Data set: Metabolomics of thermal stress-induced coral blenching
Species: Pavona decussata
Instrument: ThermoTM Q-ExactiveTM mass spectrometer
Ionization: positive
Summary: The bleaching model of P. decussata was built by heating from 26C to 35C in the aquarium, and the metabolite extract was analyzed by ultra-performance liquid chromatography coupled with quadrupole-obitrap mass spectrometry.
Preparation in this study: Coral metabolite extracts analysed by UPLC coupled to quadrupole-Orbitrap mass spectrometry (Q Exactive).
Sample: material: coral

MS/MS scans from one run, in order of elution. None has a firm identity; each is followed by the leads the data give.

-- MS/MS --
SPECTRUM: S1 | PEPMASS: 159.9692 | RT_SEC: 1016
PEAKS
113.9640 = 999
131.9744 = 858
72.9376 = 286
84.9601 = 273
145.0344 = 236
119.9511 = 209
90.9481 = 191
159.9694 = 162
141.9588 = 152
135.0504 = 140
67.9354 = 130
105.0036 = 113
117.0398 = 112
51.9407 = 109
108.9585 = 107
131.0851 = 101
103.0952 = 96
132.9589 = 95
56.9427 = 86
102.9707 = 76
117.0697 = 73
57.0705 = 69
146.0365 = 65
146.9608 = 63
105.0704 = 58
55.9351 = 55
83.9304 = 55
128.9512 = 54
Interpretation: Likely inorganic or metal-containing ion. Confidence 0.80.

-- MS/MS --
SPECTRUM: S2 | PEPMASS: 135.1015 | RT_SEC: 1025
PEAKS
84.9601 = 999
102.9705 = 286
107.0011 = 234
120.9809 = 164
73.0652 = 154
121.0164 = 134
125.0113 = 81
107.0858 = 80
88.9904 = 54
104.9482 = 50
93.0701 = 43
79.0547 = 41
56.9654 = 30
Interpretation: Composition C6H15O3+; not identified further. Much of the strong signal is not assigned to this ion.

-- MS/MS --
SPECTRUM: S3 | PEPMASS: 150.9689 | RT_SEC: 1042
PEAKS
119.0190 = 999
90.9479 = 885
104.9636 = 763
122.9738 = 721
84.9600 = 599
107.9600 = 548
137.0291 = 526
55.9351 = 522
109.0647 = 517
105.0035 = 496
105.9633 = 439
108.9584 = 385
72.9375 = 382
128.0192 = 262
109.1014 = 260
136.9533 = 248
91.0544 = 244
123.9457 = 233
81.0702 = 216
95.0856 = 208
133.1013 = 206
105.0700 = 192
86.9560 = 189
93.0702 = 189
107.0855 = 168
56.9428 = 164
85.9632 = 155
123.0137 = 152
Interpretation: Precursor loses CO to 122.9738, C2H2O to 108.9584, CH2O2 to 104.9636, C2H4O2 to 90.9479.

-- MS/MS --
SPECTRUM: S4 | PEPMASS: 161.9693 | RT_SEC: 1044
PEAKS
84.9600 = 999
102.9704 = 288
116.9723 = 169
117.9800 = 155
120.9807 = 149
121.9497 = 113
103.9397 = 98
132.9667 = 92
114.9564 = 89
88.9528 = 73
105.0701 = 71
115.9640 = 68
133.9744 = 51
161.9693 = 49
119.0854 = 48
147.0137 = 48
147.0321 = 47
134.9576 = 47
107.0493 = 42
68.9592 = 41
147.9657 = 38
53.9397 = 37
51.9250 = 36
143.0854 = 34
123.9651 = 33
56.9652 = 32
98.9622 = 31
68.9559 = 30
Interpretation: Likely inorganic or metal-containing ion. Confidence 0.80.

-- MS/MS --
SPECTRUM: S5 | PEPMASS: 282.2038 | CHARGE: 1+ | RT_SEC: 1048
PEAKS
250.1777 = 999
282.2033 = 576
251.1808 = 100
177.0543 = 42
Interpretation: Tentatively CCCCCCCCCCCNC(CO)C(=O)O or a related isomer (C14H29NO3, [M+Na]+). Class: Carboxylic acids and derivatives. Another ion of the same compound would help confirm this. Confidence 0.57.
Assigned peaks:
  250.1777 C13H25NNaO2+ loss of CH4O
  282.2033 precursor

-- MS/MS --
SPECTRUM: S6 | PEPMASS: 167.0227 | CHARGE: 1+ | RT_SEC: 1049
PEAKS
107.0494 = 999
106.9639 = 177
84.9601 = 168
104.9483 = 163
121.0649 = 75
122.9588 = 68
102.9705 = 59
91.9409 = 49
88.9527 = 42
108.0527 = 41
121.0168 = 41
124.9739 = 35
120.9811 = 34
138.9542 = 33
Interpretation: Likely inorganic or metal-containing ion. Confidence 0.80.

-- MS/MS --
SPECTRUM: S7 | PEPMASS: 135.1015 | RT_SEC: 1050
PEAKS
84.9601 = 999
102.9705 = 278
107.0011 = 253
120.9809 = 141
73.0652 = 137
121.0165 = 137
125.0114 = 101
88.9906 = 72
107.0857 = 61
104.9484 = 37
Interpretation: Composition C6H15O3+; not identified further. Much of the strong signal is not assigned to this ion.

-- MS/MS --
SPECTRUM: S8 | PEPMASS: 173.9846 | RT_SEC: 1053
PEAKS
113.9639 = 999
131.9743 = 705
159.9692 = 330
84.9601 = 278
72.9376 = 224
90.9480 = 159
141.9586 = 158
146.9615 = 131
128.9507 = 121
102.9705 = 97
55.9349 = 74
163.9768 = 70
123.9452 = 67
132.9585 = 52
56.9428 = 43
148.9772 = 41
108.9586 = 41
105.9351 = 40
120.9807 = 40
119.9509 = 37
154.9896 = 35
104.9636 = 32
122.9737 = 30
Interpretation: Likely inorganic or metal-containing ion. Confidence 0.80.

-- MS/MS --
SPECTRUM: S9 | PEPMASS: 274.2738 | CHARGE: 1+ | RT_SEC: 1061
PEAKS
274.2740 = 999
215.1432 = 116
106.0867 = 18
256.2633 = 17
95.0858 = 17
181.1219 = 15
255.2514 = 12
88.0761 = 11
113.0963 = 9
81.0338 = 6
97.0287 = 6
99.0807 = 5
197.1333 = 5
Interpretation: Composition C16H36NO2+; not identified further.

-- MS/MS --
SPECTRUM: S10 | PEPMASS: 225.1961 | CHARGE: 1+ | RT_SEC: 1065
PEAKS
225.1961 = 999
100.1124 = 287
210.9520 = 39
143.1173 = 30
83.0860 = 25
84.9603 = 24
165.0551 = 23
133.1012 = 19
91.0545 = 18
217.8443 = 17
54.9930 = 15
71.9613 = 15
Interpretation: [M+H]+ of C13H24N2O; best candidate, uncertain: Dicyclohexylurea, O=C(NC1CCCCC1)NC1CCCCC1. This scan alone may not settle the call. Confidence 0.59.
Assigned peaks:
  83.0860 C6H11+
  91.0545 C7H7+
  100.1124 C6H14N+
  133.1012 C10H13+ loss of C3H12N2O
  143.1173 C7H15N2O+ loss of C6H10
  225.1961 precursor
Chance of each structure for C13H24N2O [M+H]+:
  Dicyclohexylurea, O=C(NC1CCCCC1)NC1CCCCC1 (59%)
  not listed (41%)

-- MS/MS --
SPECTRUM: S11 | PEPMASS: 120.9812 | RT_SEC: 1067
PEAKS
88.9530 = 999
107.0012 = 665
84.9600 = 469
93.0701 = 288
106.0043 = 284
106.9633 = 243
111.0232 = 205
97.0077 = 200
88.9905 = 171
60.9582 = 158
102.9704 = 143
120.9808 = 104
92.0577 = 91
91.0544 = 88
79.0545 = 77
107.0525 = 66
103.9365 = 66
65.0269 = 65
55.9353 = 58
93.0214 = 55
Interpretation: Precursor loses H2O to 102.9704, 2 H2O to 84.9600.

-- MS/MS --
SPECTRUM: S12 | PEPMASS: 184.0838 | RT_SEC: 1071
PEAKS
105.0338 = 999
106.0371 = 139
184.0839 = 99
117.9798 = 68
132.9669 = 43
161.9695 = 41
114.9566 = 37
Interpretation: Likely Benzophenone, O=C(c1ccccc1)c1ccccc1 (C13H10O, [M+H]+). Class: Benzene and substituted derivatives. The selected precursor is its M+1 isotope peak. Confidence 0.89.

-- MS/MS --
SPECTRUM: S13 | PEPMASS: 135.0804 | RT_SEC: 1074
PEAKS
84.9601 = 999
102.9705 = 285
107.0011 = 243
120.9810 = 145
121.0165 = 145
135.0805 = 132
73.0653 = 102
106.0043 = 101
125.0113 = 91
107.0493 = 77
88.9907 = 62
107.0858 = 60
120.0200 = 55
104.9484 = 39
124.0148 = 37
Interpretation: Ion formula probably C9H11O+. Much of the strong signal is not assigned to this ion.

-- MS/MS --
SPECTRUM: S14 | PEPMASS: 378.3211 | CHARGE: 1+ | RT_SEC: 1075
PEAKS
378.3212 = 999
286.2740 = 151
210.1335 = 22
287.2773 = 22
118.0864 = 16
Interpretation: Composition C20H44NO5+; not identified further. This scan alone may not settle the call. Confidence 0.94.
Assigned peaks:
  118.0864 C5H12NO2+
  210.1335 C8H20NO5+
  286.2740 C17H36NO2+ loss of C3H8O3
  378.3212 precursor
Chance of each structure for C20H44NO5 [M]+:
  CCCCCCCCCCCC[N+](CCO)(CC(O)CO)CC(O)CO (in silico) (16%)
  not listed (84%)

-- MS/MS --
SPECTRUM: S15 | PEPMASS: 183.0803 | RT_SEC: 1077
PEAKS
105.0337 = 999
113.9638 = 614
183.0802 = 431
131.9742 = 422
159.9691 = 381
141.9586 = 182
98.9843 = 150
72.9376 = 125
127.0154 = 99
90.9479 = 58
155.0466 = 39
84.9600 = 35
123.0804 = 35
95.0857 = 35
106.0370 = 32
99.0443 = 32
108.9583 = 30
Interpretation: Composition C13H11O+; not identified further. This scan alone may not settle the call. Much of the strong signal is not assigned to this ion.

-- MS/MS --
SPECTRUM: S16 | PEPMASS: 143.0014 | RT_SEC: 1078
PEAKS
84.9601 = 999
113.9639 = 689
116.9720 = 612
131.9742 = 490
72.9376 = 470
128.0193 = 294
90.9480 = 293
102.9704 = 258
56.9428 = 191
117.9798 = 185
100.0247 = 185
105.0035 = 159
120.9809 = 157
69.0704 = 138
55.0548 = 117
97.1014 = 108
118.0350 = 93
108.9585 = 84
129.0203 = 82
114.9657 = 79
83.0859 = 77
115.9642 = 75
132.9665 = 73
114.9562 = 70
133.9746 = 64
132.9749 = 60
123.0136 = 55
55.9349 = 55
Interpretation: Likely inorganic or metal-containing ion. Confidence 0.80.

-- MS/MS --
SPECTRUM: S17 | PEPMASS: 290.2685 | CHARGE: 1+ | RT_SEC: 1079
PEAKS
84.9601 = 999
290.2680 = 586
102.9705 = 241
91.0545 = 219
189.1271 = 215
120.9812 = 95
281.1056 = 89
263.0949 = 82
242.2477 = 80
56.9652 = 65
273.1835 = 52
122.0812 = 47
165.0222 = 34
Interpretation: Composition C16H36NO3+; not identified further. This scan alone may not settle the call. Much of the strong signal is not assigned to this ion.

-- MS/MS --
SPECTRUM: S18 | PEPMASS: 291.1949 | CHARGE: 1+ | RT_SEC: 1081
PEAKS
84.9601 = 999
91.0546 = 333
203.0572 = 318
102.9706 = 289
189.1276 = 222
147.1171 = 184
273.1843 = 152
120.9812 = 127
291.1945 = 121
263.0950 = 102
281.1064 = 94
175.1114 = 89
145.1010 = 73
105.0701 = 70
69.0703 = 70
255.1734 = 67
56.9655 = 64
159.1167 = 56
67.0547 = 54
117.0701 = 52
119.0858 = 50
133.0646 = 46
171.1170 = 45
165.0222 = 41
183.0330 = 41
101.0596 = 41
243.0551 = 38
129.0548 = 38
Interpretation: Ion formula probably C18H27O3+. Much of the strong signal is not assigned to this ion.

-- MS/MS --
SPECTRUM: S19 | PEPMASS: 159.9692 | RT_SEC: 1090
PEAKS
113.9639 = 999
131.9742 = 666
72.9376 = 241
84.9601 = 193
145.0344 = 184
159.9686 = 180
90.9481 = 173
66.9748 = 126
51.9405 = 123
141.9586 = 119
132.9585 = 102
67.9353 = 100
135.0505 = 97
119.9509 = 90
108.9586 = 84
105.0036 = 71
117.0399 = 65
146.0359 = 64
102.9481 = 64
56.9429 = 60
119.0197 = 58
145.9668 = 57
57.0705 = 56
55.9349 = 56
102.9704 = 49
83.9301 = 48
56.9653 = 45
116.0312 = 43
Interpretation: Likely inorganic or metal-containing ion. Confidence 0.80.
